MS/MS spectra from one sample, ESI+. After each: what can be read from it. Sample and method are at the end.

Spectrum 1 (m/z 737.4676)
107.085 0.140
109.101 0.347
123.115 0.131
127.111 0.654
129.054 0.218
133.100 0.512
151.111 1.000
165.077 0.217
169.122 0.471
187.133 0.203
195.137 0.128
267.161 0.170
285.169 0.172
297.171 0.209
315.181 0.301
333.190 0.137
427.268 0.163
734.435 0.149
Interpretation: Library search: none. No formula scored well. It comes off at 4.7 min.

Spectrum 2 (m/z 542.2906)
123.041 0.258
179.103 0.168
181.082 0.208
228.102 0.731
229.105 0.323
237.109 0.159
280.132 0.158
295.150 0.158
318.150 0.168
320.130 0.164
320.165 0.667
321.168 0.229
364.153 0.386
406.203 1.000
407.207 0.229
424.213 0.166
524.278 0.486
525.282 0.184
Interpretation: Best ion formula, uncertain: C27H44NO10+. A better scan would help confirm this. It comes off at 4.7 min.
Annotated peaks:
- 406.203: C18H32NO9+
- 320.130: C13H22NO8+
- 318.150: C14H24NO7+
- 295.150: C23H19+
- 280.132: C18H18NO2+
- 228.102: C14H14NO2+

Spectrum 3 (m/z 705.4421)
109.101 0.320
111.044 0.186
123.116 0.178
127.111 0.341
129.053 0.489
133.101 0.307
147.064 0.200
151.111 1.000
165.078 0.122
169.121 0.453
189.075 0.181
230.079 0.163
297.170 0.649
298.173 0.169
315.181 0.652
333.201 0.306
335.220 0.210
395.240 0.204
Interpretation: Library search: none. Formula candidates: C36H65O13+ (94% of fragment height). Small ions: 133.101 C10H13+, 123.116 C9H15+, 109.101 C8H13+. It comes off at 4.7 min.

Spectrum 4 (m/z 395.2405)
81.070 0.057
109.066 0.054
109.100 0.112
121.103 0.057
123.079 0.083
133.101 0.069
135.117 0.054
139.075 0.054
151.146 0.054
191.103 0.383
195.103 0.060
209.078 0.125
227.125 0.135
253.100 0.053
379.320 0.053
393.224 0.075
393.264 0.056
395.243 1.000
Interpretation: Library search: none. No formula scored well. Small ions: 135.117 C10H15+, 133.101 C10H13+, 81.070 C6H9+. It comes off at 4.7 min.

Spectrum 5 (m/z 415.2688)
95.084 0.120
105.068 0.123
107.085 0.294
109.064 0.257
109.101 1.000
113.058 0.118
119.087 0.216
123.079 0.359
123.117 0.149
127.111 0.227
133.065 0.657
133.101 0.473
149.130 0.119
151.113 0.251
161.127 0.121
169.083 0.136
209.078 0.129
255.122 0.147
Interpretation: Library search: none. No formula scored well. Small ions: 133.101 C10H13+, 123.117 C9H15+. It comes off at 4.8 min.

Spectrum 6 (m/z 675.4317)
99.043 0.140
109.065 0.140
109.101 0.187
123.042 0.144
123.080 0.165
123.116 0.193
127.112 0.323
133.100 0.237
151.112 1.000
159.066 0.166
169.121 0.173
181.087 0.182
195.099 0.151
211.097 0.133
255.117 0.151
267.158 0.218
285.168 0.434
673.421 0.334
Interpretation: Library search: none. No formula scored well. Small ions: 109.101 C8H13+. It comes off at 4.8 min.

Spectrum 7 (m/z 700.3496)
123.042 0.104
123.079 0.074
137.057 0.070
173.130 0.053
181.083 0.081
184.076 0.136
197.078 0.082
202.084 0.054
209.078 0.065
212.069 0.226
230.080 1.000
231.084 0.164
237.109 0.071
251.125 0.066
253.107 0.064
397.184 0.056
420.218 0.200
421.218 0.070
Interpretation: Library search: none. Formula candidates: C32H55NNaO14+ (100% of fragment height). It comes off at 4.8 min.

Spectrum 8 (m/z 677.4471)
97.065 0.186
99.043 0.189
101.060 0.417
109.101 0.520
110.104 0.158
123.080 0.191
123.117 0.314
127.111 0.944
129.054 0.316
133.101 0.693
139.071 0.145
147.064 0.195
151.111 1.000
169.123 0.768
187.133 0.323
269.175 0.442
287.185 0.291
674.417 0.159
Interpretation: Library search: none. No formula scored well. Small ions: 169.123 C10H17O2+, 123.117 C9H15+. It comes off at 4.9 min.

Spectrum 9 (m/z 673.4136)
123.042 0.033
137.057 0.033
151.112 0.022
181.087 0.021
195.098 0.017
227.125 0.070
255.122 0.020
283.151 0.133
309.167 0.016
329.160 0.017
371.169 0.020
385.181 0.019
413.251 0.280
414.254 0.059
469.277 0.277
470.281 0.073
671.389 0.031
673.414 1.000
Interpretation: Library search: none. No formula scored well. Small ions: 151.112 C10H15O+. It comes off at 5.0 min.

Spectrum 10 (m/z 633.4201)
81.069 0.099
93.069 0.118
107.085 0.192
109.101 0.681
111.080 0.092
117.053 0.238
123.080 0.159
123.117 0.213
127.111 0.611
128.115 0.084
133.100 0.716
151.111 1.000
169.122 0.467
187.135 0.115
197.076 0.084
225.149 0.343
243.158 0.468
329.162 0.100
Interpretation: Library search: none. No formula scored well. Small ions: 123.117 C9H15+, 117.053 C5H9O3+. It comes off at 5.0 min.

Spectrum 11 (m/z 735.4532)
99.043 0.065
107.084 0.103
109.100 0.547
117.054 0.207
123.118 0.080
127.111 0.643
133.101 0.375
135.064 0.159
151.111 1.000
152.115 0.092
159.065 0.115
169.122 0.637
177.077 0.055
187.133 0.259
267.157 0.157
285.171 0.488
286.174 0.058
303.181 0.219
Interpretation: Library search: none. Formula candidates: C37H67O14+ (92% of fragment height). Small ions: 133.101 C10H13+, 123.118 C9H15+. It comes off at 5.1 min.

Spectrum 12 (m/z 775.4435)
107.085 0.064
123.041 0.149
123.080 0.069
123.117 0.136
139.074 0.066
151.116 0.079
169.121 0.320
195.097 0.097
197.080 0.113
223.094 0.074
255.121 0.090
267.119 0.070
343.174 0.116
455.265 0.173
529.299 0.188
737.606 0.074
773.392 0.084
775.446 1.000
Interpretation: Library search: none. No formula scored well. Small ions: 123.117 C9H15+, 107.085 C8H11+. It comes off at 5.1 min.

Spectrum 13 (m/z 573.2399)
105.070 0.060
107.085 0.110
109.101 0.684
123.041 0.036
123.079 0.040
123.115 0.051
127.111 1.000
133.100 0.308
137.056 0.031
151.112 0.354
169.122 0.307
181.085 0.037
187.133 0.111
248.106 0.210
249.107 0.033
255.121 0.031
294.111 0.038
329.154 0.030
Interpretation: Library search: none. No formula scored well. Small ions: 107.085 C8H11+, 105.070 C8H9+. It comes off at 5.1 min.

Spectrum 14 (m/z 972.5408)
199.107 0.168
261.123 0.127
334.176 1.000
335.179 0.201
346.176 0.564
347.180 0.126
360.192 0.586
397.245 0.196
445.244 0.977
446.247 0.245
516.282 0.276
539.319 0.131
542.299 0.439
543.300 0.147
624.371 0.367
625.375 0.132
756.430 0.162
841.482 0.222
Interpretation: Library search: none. No formula scored well. It comes off at 5.3 min.

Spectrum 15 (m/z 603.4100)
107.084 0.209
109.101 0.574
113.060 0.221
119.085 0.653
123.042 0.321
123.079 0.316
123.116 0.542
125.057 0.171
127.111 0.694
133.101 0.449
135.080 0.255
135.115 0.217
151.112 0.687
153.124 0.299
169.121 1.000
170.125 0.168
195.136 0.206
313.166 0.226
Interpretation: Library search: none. No formula scored well. Small ions: 133.101 C10H13+. It comes off at 5.3 min.

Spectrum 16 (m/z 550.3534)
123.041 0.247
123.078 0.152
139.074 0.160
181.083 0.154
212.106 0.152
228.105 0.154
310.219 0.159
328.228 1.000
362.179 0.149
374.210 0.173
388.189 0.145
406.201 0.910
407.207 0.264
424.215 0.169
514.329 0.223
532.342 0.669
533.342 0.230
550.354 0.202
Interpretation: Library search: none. No formula scored well. Neutral losses: H2O to 532.342, 2 H2O to 514.329. It comes off at 5.4 min.

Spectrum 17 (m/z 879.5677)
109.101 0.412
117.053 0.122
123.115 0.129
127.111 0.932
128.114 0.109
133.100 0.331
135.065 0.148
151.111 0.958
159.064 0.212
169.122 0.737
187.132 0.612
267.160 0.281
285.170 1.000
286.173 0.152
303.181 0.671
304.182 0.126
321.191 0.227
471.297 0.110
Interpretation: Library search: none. No formula scored well. Small ions: 117.053 C5H9O3+. It comes off at 5.4 min.

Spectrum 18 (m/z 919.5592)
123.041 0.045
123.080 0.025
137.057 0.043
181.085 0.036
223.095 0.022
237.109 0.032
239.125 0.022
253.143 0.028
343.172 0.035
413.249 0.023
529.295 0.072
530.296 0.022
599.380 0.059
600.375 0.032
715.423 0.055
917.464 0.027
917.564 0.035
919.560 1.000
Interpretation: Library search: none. No formula scored well. It comes off at 5.4 min.

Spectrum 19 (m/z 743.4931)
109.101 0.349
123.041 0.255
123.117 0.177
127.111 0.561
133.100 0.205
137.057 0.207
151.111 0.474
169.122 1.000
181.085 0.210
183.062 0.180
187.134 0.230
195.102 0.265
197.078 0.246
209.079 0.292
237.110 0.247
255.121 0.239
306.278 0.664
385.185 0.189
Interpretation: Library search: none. No formula scored well. Small ions: 123.117 C9H15+. It comes off at 5.5 min.

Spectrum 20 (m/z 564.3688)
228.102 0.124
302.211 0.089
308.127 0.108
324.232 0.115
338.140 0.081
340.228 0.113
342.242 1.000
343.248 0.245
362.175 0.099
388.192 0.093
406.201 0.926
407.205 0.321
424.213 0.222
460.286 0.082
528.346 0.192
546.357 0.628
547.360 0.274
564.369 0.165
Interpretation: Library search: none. Formula candidates: C35H50NO5+ (94% of fragment height). Assuming C35H50NO5+: assigned ions: 546.357 C35H48NO4+, 528.346 C35H46NO3+, 460.286 C30H38NO3+, 424.213 C25H30NO5+, 406.201 C25H28NO4+, 362.175 C23H24NO3+, 342.242 C22H32NO2+, 340.228 C22H30NO2+, 338.140 C20H20NO4+, 324.232 C22H30NO+, 308.127 C19H18NO3+, 302.211 C19H28NO2+, 228.102 C14H14NO2+. Neutral losses: H2O to 546.357, 2 H2O to 528.346. It comes off at 5.6 min.

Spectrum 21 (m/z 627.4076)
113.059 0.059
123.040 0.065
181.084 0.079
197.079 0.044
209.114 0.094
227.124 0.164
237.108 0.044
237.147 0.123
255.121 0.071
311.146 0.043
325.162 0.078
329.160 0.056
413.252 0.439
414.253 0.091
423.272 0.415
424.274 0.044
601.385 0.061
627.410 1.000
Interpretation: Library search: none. Formula candidates: C32H60NaO10+ (100% of fragment height). It comes off at 5.6 min.

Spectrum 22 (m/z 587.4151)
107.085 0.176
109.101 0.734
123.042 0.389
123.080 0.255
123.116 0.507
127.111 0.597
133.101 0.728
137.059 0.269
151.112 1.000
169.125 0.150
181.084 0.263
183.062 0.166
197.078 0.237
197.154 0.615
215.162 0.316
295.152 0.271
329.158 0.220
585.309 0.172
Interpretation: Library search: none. No formula scored well. Small ions: 133.101 C10H13+, 123.116 C9H15+, 109.101 C8H13+. It comes off at 5.6 min.

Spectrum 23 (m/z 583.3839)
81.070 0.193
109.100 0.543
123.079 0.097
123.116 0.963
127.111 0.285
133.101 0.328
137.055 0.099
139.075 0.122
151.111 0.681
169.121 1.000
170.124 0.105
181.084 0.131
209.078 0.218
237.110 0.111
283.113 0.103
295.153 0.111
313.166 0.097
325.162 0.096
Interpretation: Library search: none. Formula candidates: C32H55O9+ (93% of fragment height). Small ions: 133.101 C10H13+, 81.070 C6H9+. It comes off at 5.8 min.

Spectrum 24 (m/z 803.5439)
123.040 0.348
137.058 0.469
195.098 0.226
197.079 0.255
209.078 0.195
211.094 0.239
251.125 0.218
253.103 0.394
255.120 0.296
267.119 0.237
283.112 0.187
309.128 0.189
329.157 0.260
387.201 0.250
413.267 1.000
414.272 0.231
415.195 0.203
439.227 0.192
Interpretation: Best ion formula, uncertain: C48H76NaO8+. A better scan would help confirm this. It comes off at 6.8 min.
Annotated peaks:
- 253.103: C11H18NaO5+
- 195.098: C9H16NaO3+

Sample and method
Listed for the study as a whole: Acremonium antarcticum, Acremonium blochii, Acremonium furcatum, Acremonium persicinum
Instrument: impact HD
Preparation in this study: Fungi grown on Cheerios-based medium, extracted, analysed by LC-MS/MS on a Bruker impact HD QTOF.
Medium: Cheerios-based medium
Method: LC-MS/MS, Bruker impact HD
Title: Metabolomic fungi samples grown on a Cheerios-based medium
Tags: Metabolomic, fungi, Microbes, Cheerios
